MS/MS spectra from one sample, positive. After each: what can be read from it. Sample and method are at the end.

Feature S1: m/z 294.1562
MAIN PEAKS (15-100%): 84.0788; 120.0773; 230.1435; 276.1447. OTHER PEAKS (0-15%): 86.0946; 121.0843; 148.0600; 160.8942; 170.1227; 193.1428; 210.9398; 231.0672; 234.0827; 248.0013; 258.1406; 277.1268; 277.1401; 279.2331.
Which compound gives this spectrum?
Ion formula probably C12H24NO7+. A better scan would help confirm this. Observed at 87 s.
Peak formulas, by exact mass: 148.0600: C5H10NO4+ | 193.1428: C9H21O4+ | 276.1447: C12H22NO6+ (loss of H2O)

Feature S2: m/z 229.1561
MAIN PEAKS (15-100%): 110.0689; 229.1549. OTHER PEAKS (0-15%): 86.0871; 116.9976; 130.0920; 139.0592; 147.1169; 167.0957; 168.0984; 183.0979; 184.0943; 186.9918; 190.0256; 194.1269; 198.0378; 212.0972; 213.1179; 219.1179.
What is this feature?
Ion formula probably C11H21N2O3+. A better scan would help confirm this. Observed at 79 s.

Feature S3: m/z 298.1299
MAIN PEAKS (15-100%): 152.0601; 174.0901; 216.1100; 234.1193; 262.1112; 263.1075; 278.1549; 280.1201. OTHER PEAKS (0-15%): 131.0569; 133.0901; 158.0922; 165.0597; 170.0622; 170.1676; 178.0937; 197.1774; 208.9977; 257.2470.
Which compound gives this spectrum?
Ion formula probably C14H20NO6+. A better scan would help confirm this. Observed at 76 s.

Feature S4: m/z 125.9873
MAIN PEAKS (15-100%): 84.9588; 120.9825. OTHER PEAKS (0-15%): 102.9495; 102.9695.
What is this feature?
Reads as inorganic or metal-containing ion. Observed at 85 s.

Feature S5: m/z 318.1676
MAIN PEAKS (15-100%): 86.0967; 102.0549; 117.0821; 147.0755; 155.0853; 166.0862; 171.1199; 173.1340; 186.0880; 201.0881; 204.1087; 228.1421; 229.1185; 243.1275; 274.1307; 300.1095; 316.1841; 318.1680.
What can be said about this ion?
Ion formula probably C13H24N3O6+. A better scan would help confirm this. Observed at 66 s.

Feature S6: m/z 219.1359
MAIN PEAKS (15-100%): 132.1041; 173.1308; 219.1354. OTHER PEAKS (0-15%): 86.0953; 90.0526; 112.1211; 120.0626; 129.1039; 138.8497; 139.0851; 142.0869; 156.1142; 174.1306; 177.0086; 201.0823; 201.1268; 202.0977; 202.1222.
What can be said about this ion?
Ion C9H19N2O4+, likely [M+H]+ of C9H18N2O4; structure open. Likely class: Carboxylic acids and derivatives. A better scan would help confirm this. Observed at 68 s.
Peak formulas, by exact mass: 129.1039: C6H13N2O+ (loss of C3H6O3) | 132.1041: C6H14NO2+ (loss of C3H5NO2) | 142.0869: C7H12NO2+ (loss of C2H7NO2) | 173.1308: C8H17N2O2+ (loss of CH2O2) | 219.1354: precursor
Chance of each structure for C9H18N2O4 [M+H]+: Serylleucine, CC(C)CC(NC(=O)C(N)CO)C(=O)O, p=0.28 | Ser-Ile, CCC(C)C(NC(=O)C(N)CO)C(=O)O, p=0.07 | not listed, p=0.65

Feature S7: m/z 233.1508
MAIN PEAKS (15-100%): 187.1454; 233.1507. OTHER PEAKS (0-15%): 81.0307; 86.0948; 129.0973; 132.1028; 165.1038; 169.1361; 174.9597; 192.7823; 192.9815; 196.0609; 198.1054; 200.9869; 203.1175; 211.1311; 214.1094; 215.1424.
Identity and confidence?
Ion formula probably C10H21N2O4+. Observed at 91 s.

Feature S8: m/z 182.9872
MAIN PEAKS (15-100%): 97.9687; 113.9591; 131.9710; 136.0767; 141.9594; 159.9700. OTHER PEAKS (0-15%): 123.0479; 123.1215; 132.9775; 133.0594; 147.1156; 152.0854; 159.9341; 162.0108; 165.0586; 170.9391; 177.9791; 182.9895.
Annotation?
Reads as inorganic or metal-containing ion. A better scan would help confirm this. Observed at 63 s.

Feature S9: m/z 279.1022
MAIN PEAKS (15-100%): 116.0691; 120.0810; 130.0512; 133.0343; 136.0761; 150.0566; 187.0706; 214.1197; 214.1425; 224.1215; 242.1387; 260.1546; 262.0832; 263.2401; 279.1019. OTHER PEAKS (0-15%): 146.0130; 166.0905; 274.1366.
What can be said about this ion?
Ion formula probably C10H19N2O5S+. A better scan would help confirm this. Observed at 78 s.

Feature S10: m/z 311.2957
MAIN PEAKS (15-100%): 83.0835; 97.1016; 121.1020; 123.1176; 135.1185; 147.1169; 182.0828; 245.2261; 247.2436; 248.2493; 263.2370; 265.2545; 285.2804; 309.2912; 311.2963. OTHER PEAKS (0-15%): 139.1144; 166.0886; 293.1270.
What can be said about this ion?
Composition C20H39O2+; not identified further. Observed at 73 s.
Peak formulas, by exact mass: 97.1016: C7H13+ | 121.1020: C9H13+ | 123.1176: C9H15+ | 135.1185: C10H15+ | 147.1169: C11H15+ | 245.2261: C18H29+ (loss of C2H10O2) | 247.2436: C18H31+ (loss of C2H8O2) | 263.2370: C18H31O+ (loss of C2H8O) | 265.2545: C18H33O+ (loss of C2H6O) | 285.2804: C18H37O2+ (loss of C2H2) | 311.2963: precursor

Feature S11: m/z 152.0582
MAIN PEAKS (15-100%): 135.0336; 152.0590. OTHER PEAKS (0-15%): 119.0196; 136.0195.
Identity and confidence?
Ion formula probably C5H6N5O+. A better scan would help confirm this. Observed at 78 s.

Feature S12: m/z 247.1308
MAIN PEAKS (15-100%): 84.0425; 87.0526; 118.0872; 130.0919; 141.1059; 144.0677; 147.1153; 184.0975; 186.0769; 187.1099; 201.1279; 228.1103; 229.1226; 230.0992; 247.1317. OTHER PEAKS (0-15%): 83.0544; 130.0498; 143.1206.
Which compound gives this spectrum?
Composition C10H19N2O5+; not identified further. A better scan would help confirm this. Observed at 70 s.

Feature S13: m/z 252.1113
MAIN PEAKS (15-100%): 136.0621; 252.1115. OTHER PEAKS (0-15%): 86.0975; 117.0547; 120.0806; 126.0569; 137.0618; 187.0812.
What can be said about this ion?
Tentatively Deoxyadenosine, Nc1ncnc2c1ncn2C1CC(O)C(CO)O1 (C10H13N5O3, [M+H]+). Observed at 64 s.
Peak formulas, by exact mass: 120.0806: C8H10N+ | 136.0621: C5H6N5+ | 252.1115: precursor
Chance of each structure for C10H13N5O3 [M+H]+: Deoxyadenosine, Nc1ncnc2c1ncn2C1CC(O)C(CO)O1, p=0.53 | 5'-deoxyadenosine, CC1OC(n2cnc3c(N)ncnc32)C(O)C1O, p=0.05 | not listed, p=0.42

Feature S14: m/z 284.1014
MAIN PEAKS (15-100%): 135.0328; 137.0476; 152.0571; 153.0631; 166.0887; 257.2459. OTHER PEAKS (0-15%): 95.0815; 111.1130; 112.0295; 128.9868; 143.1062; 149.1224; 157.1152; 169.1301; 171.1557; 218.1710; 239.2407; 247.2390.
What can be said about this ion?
Composition C10H14N5O5+; not identified further. A better scan would help confirm this. Observed at 67 s.
Peak formulas, by exact mass: 152.0571: C5H6N5O+

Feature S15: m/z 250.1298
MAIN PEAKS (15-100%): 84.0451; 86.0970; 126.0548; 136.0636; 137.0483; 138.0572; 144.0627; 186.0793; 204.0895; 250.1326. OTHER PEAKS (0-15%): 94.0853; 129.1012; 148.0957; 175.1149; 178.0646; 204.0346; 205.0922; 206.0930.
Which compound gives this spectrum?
Tentatively CCOC1OC(CO)C(O)C(O)C1NC(C)=O (C10H19NO6, [M+H]+). Observed at 82 s.
Peak formulas, by exact mass: 84.0451: C4H6NO+ | 86.0970: C5H12N+ | 126.0548: C6H8NO2+ | 138.0572: C7H8NO2+ | 204.0895: C8H14NO5+ (loss of C2H6O) | 250.1326: precursor
Chance of each structure for C10H19NO6 [M+H]+: CCOC1OC(CO)C(O)C(O)C1NC(C)=O, p=0.62 | COC1OC(CO)C(O)C(OC)C1NC(C)=O, p=0.03 | not listed, p=0.35

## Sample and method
Sample origin: Mus musculus
MS platform: maXis
Strain: C57Bl/6
Health: NASH, obese, no b or t cells
Time: 6 months
Treatment: high-fat diet
Extract: ethanol-water (9:1)
Method: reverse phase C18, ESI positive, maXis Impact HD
Antibiotics: none
Material: feces
Title: Steatohepatitis progresses to cancer via immunosuppression of HCC directed CD8+ T cells
